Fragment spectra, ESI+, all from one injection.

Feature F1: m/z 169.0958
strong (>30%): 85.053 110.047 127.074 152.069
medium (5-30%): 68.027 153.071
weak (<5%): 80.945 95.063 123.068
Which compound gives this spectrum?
[M+H]+ of C4H8N8; best candidate, uncertain: 2-(4,6-diamino-1,3,5-triazin-2-yl)guanidine, NC(N)=Nc1nc(N)nc(N)n1. Confidence 0.67. Eluted at 0.3 min.
Structure candidates for C4H8N8 [M+H]+, most likely first: 2-(4,6-diamino-1,3,5-triazin-2-yl)guanidine, NC(N)=Nc1nc(N)nc(N)n1 (67%); not listed (33%)

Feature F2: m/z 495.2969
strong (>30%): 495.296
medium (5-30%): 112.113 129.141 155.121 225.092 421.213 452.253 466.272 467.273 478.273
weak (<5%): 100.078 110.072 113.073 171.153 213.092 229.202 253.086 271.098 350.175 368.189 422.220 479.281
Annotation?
Likely formula C28H38N4O4 ([M+H]+, ion C28H39N4O4+). Likely class: Macrolactams. Confidence 0.75. Eluted at 2.8 min.
Fragment ions: 110.072 C5H8N3+; 112.113 C7H14N+; 113.073 C5H9N2O+; 213.092 C14H13O2+; 225.092 C15H13O2+; 271.098 C16H15O4+; 350.175 C22H24NO3+; 368.189 C22H26NO4+; 421.213 C25H29N2O4+; 466.272 C27H36N3O4+; 478.273 C28H36N3O4+; 495.296 precursor
Structure candidates for C28H38N4O4 [M+H]+, most likely first: O=C1CC2NCCCNCCCCN(CCCN1)C(=O)CCc1ccc(O)c(c1)Oc1ccc2cc1 (in silico) (17%); not listed (83%)

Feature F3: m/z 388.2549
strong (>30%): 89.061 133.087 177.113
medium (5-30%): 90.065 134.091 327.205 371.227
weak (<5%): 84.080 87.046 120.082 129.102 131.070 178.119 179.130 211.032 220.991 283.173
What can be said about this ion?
[M+NH4]+ of C16H34O9, probably Octaethylene glycol, OCCOCCOCCOCCOCCOCCOCCOCCO. Likely class: Organooxygen compounds. Confidence 0.89. Eluted at 2.9 min.
Fragment ions: 89.061 C4H9O2+; 177.113 C8H17O4+; 327.205 C14H31O8+
Structure candidates for C16H34O9 [M+NH4]+, most likely first: Octaethylene glycol, OCCOCCOCCOCCOCCOCCOCCOCCO (89%); not listed (11%)

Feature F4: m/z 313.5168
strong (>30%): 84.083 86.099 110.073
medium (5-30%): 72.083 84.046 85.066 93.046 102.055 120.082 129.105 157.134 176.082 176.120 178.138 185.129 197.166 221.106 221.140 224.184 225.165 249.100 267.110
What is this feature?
Fragments with one fitting formula: 102.055 C4H8NO2+, 85.066 C5H9O+, 84.046 C4H6NO+. Eluted at 2.9 min.

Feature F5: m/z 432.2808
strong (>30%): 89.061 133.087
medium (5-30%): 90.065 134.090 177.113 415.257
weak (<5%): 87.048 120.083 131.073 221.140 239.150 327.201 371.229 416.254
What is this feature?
[M+NH4]+ of C18H38O10, probably Nonaethylene glycol, OCCOCCOCCOCCOCCOCCOCCOCCOCCO. Likely class: Organooxygen compounds. Confidence 0.87. Eluted at 3.0 min.
Fragment ions: 89.061 C4H9O2+; 177.113 C8H17O4+; 415.257 C18H39O10+
Structure candidates for C18H38O10 [M+NH4]+, most likely first: Nonaethylene glycol, OCCOCCOCCOCCOCCOCCOCCOCCOCCO (87%); not listed (13%)

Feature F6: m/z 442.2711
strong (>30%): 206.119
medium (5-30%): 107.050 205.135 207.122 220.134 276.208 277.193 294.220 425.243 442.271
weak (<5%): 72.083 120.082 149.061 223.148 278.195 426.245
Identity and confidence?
Likely formula C25H35N3O4 ([M+H]+, ion C25H36N3O4+). Likely class: Phenols. Confidence 0.87. Eluted at 3.1 min.
Fragment ions: 107.050 C7H7O+; 205.135 C12H17N2O+; 206.119 C12H16NO2+; 220.134 C13H18NO2+; 276.208 C16H26N3O+; 277.193 C16H25N2O2+; 294.220 C16H28N3O2+; 442.271 precursor
Structure candidates for C25H35N3O4 [M+H]+, most likely first: NCCCCN(CCCNC(=O)CCc1ccc(O)cc1)C(=O)CCc1ccc(O)cc1 (in silico) (11%); O=C(CCc1ccc(O)cc1)NCCCCNCCCNC(=O)CCc1ccc(O)cc1 (in silico) (5%); not listed (84%)

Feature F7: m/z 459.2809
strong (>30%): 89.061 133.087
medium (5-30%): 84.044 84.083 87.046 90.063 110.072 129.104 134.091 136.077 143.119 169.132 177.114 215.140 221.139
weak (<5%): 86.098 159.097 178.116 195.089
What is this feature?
[M+H]+ of C20H42O11, probably decaethylene glycol, OCCOCCOCCOCCOCCOCCOCCOCCOCCOCCO. A better scan would help confirm this. Confidence 0.75. Eluted at 3.1 min.
Fragment ions: 89.061 C4H9O2+; 177.114 C8H17O4+; 195.089 C7H15O6+; 221.139 C10H21O5+
Structure candidates for C20H42O11 [M+H]+, most likely first: decaethylene glycol, OCCOCCOCCOCCOCCOCCOCCOCCOCCOCCO (75%); not listed (25%)

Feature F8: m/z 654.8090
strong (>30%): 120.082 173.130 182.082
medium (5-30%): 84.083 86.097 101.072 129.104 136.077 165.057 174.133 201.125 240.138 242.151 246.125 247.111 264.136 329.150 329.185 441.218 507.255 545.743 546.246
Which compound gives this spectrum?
Fragments with one fitting formula: 120.082 C8H10N+, 101.072 C4H9N2O+, 86.097 C5H12N+. Eluted at 3.2 min.

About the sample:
Species: Homo sapiens
Mass spectrometer: maXis
Preparation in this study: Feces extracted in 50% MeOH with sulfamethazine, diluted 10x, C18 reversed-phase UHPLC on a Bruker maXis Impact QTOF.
Material: feces
Extract: 50% methanol
Method: C18 RP-UHPLC, Bruker maXis Impact
Clinical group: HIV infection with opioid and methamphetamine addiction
Treatment: with buffer
Title: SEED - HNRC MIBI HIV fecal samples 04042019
Tags: CMI, SEED, HIV, fecal, Human
